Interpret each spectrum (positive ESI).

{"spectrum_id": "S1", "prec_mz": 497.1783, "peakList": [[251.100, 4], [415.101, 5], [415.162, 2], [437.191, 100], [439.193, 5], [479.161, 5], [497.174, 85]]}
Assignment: Tentative formulas, best first: C22H29N2O11+ (82% of fragment height). Retention 33 s.

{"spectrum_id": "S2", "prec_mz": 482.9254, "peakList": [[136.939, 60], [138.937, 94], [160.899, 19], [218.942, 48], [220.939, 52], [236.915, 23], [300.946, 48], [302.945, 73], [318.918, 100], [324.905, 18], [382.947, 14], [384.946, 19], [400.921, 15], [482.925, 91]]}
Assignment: Reads as inorganic or metal-containing ion. Retention 28 s.

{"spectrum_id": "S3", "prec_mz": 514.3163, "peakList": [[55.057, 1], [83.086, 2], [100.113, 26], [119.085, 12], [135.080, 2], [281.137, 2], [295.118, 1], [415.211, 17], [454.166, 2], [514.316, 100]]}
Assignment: Low-mass fragments fit 119.085 C9H11+, 100.113 C6H14N+, 83.086 C6H11+. Tentative formulas, best first: C30H44NO6+ (89% of fragment height). Retention 36 s.

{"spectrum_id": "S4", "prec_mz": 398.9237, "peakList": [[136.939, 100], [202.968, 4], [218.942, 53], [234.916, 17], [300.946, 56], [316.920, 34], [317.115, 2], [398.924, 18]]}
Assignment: Reads as inorganic or metal-containing ion. Retention 27 s.

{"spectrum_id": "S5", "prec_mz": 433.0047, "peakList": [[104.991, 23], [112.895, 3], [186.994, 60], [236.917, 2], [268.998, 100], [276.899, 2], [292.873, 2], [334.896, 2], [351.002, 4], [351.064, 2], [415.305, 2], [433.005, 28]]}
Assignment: Probably not a sample metabolite as such: salt cluster ion, C10H15O10Na6+. Retention 27 s.

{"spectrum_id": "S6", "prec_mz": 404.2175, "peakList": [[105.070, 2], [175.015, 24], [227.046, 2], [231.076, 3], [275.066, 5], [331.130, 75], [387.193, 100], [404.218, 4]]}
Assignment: Tentative formulas, best first: C21H30N3O5+ (96% of fragment height). If C21H30N3O5+: fragments: 387.193 C21H27N2O5+, 331.130 C17H19N2O5+, 275.066 C13H11N2O5+. Retention 50 s.

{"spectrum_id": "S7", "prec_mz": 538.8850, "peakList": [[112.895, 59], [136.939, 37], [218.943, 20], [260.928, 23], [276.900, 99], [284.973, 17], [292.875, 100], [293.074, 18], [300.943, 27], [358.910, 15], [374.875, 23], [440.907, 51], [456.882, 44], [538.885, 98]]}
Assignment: Reads as inorganic or metal-containing ion. Retention 28 s.

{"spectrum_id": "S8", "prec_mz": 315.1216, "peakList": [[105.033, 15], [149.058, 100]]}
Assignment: Likely Diethylene glycol dibenzoate, O=C(OCCOCCOC(=O)c1ccccc1)c1ccccc1 (C18H18O5, [M+H]+). Retention 43 s.
Structure candidates for C18H18O5 [M+H]+, most likely first: Diethylene glycol dibenzoate, O=C(OCCOCCOC(=O)c1ccccc1)c1ccccc1 89% | not listed 11%
Assigned peaks: 105.033 C7H5O+ benzoyl | 149.058 C9H9O2+ (piece *CCOC(=O)c1ccccc1)

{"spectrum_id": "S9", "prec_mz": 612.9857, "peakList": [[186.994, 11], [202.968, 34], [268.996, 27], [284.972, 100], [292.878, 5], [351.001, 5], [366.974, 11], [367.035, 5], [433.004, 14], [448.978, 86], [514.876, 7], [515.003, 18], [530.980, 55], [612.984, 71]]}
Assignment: Reads as inorganic or metal-containing ion. Retention 28 s.

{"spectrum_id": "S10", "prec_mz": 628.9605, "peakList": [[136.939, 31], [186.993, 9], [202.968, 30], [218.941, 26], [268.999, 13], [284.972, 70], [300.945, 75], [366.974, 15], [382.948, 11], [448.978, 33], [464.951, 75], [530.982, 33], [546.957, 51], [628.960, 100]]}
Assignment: Reads as inorganic or metal-containing ion. Retention 29 s.

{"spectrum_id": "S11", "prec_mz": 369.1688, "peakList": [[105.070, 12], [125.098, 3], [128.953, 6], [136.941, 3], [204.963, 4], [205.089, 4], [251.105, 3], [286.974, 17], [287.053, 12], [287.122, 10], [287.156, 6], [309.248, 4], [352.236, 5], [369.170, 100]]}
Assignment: Low-mass fragments fit 105.070 C8H9+. Retention 33 s.

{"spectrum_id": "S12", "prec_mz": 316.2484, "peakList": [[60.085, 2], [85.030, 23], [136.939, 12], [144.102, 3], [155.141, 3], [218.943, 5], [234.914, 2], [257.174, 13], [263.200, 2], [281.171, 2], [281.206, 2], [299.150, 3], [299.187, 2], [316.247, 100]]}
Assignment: Composition C17H34NO4+; not identified further. A better scan would help confirm this. Retention 33 s.

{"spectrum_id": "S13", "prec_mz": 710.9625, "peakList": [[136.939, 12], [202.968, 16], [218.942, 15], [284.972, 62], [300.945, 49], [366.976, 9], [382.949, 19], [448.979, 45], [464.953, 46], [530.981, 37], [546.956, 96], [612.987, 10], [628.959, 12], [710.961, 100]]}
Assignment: Probably not a sample metabolite as such: salt cluster ion, C14H24O18PNa7K+. Retention 26 s.

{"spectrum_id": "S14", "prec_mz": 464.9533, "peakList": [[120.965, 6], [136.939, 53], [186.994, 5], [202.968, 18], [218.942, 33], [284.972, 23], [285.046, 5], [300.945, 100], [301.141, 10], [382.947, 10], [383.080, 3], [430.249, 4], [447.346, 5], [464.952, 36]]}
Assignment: Reads as inorganic or metal-containing ion. Retention 31 s.

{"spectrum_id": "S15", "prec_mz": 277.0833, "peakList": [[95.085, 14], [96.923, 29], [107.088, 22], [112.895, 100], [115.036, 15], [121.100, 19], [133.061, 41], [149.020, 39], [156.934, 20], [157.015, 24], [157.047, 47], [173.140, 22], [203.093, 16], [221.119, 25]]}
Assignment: Low-mass fragments fit 95.085 C7H11+. Retention 32 s.

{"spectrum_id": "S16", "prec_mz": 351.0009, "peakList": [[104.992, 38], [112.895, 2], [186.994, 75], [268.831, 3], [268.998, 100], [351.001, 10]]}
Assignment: Probably not a sample metabolite as such: salt cluster ion, C8H12O8Na5+. Retention 27 s.

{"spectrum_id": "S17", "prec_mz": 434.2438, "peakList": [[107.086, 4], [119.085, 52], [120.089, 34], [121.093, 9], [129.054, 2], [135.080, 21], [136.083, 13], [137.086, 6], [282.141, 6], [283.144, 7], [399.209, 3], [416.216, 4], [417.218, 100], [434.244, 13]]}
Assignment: Tentative formulas, best first: C26H32N3O3+ (80% of fragment height). If right, neutral C26H31N3O3, [M+H]+. If C26H32N3O3+: fragments: 417.218 C26H29N2O3+, 283.144 C17H19N2O2+, 135.080 C9H11O+, 119.085 C9H11+. Retention 35 s.

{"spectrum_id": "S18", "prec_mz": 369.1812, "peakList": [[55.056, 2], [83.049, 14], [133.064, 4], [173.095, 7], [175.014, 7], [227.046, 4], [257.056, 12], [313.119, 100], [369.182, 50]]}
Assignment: Tentative composition C21H25N2O4+. Retention 53 s.
Assigned peaks: 83.049 C5H7O+ | 173.095 C12H13O+ | 257.056 C13H9N2O4+ | 313.119 C17H17N2O4+ (loss of C4H8) | 369.182 C21H25N2O4+ precursor

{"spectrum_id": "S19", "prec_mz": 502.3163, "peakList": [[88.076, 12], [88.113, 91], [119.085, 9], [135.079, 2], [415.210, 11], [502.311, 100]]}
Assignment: Tentative formulas, best first: C29H44NO6+ (100% of fragment height); C22H49NO9P+ (100% of fragment height). If C29H44NO6+: peaks explained: 415.210 C24H31O6+, 119.085 C9H11+. Retention 36 s.

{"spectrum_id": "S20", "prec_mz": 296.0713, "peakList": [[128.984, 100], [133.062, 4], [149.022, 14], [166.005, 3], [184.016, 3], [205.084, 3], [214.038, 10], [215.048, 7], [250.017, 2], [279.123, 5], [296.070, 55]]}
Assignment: Reads as metal adduct ion. Retention 30 s.

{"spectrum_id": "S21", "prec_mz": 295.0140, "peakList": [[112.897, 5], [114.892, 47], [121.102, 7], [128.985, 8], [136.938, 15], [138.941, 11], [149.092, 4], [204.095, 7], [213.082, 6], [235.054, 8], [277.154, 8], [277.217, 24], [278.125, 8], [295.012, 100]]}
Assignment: Reads as inorganic or metal-containing ion. A better scan would help confirm this. Retention 29 s.

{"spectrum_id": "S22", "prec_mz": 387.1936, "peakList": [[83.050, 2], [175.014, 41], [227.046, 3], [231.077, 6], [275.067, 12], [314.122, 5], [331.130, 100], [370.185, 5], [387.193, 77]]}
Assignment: Tentative composition C21H27N2O5+. A better scan would help confirm this. Retention 47 s.
Assigned peaks: 231.077 C12H11N2O3+ | 275.067 C13H11N2O5+ | 331.130 C17H19N2O5+ (loss of C4H8) | 387.193 C21H27N2O5+ precursor

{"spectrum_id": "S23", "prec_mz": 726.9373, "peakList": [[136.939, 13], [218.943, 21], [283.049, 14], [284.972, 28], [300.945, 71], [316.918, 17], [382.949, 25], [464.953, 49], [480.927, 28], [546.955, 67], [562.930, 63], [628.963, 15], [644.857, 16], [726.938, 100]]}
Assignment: Probably not a sample metabolite as such: salt cluster ion, C14H24O18PNa6K2+. Retention 29 s.

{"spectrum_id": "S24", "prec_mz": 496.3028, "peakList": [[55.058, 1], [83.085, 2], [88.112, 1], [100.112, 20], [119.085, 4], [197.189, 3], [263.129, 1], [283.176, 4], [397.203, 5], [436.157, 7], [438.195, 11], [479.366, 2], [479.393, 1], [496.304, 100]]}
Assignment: Low-mass fragments fit 119.085 C9H11+, 100.112 C6H14N+, 88.112 C5H14N+, 83.085 C6H11+. Retention 54 s.

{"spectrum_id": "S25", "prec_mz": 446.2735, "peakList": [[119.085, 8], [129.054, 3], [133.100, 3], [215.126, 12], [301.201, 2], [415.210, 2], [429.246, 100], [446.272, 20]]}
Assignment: Tentatively CC1(C)COC(=O)CCCCC(=O)OCC(C)(C)COC(=O)CCCCC(=O)OC1 (C22H36O8, [M+NH4]+). A better scan would help confirm this. Retention 53 s.
Structure candidates for C22H36O8 [M+NH4]+, most likely first: CC1(C)COC(=O)CCCCC(=O)OCC(C)(C)COC(=O)CCCCC(=O)OC1 52% | not listed 48%
Assigned peaks: 119.085 C9H11+ | 215.126 C11H19O4+ | 429.246 C22H37O8+ (loss of NH3) | 446.272 C22H40NO8+ precursor

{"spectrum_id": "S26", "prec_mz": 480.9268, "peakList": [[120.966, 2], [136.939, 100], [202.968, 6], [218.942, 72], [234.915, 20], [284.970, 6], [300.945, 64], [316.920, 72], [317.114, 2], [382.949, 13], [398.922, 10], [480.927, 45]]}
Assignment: Reads as inorganic or metal-containing ion. Retention 28 s.

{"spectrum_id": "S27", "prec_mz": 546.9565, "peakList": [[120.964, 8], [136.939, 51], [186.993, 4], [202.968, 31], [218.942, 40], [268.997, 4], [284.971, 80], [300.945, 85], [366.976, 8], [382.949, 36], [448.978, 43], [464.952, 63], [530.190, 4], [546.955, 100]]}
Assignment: Reads as inorganic or metal-containing ion. Retention 28 s.

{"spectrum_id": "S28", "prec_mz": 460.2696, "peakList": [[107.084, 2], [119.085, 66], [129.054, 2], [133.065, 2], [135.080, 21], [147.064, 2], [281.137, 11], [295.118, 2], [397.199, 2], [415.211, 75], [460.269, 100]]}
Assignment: Tentative composition C26H38NO6+. Retention 35 s.
Assigned peaks: 119.085 C9H11+ | 135.080 C9H11O+ | 281.137 C15H21O5+ | 415.211 C24H31O6+ (loss of C2H7N) | 460.269 C26H38NO6+ precursor

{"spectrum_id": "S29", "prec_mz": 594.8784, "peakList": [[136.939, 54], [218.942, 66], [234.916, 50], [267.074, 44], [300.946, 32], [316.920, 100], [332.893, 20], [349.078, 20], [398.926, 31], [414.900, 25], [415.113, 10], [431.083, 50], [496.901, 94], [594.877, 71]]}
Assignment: Reads as inorganic or metal-containing ion. Retention 28 s.

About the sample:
Preparation in this study: Serum lipid extraction.
Run details: run type: pooled QC; method: LC-QTOF positive mode
Dataset: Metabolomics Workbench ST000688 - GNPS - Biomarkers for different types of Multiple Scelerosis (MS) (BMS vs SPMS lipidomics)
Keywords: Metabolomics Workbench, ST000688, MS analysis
